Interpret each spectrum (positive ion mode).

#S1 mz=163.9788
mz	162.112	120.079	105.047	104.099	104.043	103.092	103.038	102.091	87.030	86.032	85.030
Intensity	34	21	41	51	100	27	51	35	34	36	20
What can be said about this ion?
No confident match or formula. Retention time: 0.3 min.

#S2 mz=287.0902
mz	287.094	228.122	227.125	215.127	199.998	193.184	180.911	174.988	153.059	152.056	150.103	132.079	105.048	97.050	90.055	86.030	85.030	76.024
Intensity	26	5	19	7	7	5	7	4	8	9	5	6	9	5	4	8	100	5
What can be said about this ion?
Fragments with one fitting formula: 97.050 C3H5N4+, 85.030 C4H5O2+. Retention time: 0.4 min.

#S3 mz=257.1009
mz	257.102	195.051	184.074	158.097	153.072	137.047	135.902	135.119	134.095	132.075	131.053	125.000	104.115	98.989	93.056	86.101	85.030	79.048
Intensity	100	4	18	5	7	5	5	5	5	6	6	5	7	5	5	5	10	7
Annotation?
Not annotated. Retention time: 0.4 min.

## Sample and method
Sample origin: Mus musculus
MS platform: maXis
Health: chronic Trypanosoma cruzi infection (Chagas disease)
Material: heart tissue
Dataset: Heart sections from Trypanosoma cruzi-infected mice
